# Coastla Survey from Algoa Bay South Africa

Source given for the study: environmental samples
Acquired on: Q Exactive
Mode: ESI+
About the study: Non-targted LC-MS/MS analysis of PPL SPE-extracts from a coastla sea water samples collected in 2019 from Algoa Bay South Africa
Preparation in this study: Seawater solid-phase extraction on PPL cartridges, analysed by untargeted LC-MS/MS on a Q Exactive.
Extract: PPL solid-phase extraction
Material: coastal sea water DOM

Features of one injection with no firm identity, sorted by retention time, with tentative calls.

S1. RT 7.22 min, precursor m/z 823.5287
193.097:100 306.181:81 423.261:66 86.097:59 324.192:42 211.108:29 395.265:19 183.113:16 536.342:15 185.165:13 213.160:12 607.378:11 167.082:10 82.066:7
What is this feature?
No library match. Formula: undetermined. Fragments with one fitting formula: 86.097 C5H12N+. Commonly read as 86.097 (leucine or isoleucine immonium), though other structures fit.

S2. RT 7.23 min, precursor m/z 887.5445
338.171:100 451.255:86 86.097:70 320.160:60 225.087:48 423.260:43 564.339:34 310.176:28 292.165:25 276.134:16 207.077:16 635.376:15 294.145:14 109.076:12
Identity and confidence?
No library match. Formula: undetermined. Fragments with one fitting formula: 109.076 C6H9N2+, 86.097 C5H12N+. Commonly read as 86.097 (leucine or isoleucine immonium), though other structures fit.

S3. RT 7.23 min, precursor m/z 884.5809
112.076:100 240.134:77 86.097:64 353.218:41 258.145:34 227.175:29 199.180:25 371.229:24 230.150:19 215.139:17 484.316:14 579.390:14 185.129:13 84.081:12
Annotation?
C42H78N9O11+; most likely C42H77N9O11 as [M+H]+. No structure assigned.
Ranked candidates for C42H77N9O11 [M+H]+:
- CCC(C)C(N)C(=O)NC(C(=O)NC(CO)C(=O)NC(C)C(=O)NC(C(=O)NC(C(=O)NCC(=O)NC(C(=O)NC(CC(C)C)C(=O)O)C(C)CC)C(C)C)C(C)C)C(C)CC 0.44
- CCC(C)C(NC(=O)CN)C(=O)NC(CC(C)C)C(=O)NC(C(=O)NC(C(=O)NC(C(=O)NC(CC(C)C)C(=O)NCC(=O)NC(C(=O)O)C(C)C)C(C)CC)C(C)C)C(C)O 0.05
- CCC(C)C(NC(=O)C(NC(=O)C(C)NC(=O)C(CC(C)C)NC(=O)C(N)CC(C)C)C(C)O)C(=O)NC(CC(C)C)C(=O)NC(C)C(=O)NC(C)C(=O)NC(C(=O)O)C(C)C 0.05
- CCC(C)C(N)C(=O)NC(CC(C)C)C(=O)NC(CO)C(=O)NC(C)C(=O)NC(CC(C)C)C(=O)NC(C(=O)NCC(=O)NC(C(=O)NC(C(=O)O)C(C)C)C(C)CC)C(C)C 0.04
- not listed 0.42
Fragment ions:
- 258.145: C11H20N3O4+
- 240.134: C11H18N3O3+
- 230.150: C10H20N3O3+
- 227.175: C12H23N2O2+
- 215.139: C10H19N2O3+
- 199.180: C11H23N2O+
- 185.129: C9H17N2O2+
- 112.076: C6H10NO+
- 86.097: C5H12N+
- 84.081: C5H10N+

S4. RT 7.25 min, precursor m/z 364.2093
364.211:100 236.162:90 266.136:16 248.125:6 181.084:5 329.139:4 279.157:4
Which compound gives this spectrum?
Ion formula probably C18H31NNaO5+.
Fragment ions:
- 364.211: C18H31NNaO5+ (precursor)
- 279.157: C14H24NaO4+ loss of C4H7NO
- 266.136: C12H21NNaO4+ loss of C6H10O
- 236.162: C12H23NNaO2+
- 181.084: C8H14NaO3+

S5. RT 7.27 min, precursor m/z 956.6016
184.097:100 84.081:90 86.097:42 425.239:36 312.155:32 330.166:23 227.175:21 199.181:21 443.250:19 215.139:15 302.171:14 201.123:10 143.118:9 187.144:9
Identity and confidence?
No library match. Formula: undetermined. Fragments with one fitting formula: 143.118 C7H15N2O+, 86.097 C5H12N+, 84.081 C5H10N+. Commonly read as 86.097 (leucine or isoleucine immonium), 84.081 (lysine or pipecolate immonium), though other structures fit.

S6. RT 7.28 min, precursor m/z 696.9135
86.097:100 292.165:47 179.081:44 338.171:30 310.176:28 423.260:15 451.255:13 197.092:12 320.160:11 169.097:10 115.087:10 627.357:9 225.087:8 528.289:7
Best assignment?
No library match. Formula: undetermined. Fragments with one fitting formula: 169.097 C8H13N2O2+, 115.087 C5H11N2O+, 86.097 C5H12N+. Commonly read as 86.097 (leucine or isoleucine immonium), though other structures fit.

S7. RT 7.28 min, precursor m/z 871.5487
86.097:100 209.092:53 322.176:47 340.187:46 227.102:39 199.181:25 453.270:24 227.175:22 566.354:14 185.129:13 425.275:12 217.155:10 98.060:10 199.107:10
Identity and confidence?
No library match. Formula: undetermined. Fragments with one fitting formula: 98.060 C5H8NO+, 86.097 C5H12N+. Commonly read as 86.097 (leucine or isoleucine immonium), though other structures fit.

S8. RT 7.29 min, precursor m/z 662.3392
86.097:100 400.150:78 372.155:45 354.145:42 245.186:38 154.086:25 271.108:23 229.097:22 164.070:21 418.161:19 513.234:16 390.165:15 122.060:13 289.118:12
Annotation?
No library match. Formula: undetermined. Fragments with one fitting formula: 122.060 C7H8NO+, 86.097 C5H12N+. Commonly read as 86.097 (leucine or isoleucine immonium), though other structures fit.

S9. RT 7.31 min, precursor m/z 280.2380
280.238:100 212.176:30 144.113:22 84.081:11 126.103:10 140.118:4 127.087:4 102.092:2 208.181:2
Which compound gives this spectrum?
C16H30N3O+; most likely C16H29N3O as [M+H]+. No structure assigned.
Ranked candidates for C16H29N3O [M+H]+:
- CC(C)=CCNC(=NCC=C(C)CO)NCC=C(C)C (in silico) 0.10
- not listed 0.90
Fragment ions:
- 280.238: C16H30N3O+ (precursor)
- 212.176: C11H22N3O+ loss of C5H8
- 208.181: C12H22N3+ loss of C4H8O
- 144.113: C6H14N3O+
- 140.118: C7H14N3+
- 127.087: C6H11N2O+
- 126.103: C6H12N3+
- 102.092: C5H12NO+
- 84.081: C5H10N+

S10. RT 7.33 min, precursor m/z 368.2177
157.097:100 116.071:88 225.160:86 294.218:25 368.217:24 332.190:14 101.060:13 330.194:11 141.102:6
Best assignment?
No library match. Candidate ion formulas, none certain: C18H30N3O5+ (83% of fragment height). Mass differences fit C2H2O3 to 294.218. Fragments with one fitting formula: 157.097 C7H13N2O2+, 116.071 C5H10NO2+, 101.060 C5H9O2+.

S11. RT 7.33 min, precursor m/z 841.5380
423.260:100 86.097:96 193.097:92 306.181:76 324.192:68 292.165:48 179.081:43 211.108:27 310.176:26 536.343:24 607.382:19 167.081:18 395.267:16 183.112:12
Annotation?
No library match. Formula: undetermined. Fragments with one fitting formula: 86.097 C5H12N+. Commonly read as 86.097 (leucine or isoleucine immonium), though other structures fit.

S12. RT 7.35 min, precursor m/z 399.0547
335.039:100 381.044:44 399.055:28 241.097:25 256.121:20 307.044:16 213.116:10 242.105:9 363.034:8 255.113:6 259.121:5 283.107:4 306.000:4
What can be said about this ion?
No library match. Candidate ion formulas, none certain: C16H20BrN2O5+ (84% of fragment height). Mass differences fit H2O to 381.044, CH2O2 + H2O to 335.039.

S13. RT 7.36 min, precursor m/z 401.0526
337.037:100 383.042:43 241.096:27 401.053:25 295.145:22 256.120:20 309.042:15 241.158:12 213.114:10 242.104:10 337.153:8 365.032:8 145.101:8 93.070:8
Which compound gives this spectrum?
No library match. Candidate ion formulas, none certain: C14H20NaO8P2+ (64% of fragment height); C15H20ClNaO7P+ (64% of fragment height). Mass differences fit H2O to 383.042, CH2O2 + H2O to 337.037. Fragments with one fitting formula: 145.101 C11H13+, 93.070 C7H9+.

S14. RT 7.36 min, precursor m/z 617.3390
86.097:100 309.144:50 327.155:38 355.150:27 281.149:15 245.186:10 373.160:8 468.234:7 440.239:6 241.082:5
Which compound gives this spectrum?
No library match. Candidate ion formulas, none certain: C28H49N4O11+ (98% of fragment height). Fragments with one fitting formula: 86.097 C5H12N+. Commonly read as 86.097 (leucine or isoleucine immonium), though other structures fit.

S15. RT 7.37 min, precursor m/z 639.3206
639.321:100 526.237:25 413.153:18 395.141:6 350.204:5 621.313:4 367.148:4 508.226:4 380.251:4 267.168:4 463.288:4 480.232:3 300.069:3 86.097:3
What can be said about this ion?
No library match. Formula: undetermined. Mass differences fit H2O to 621.313. Fragments with one fitting formula: 86.097 C5H12N+.
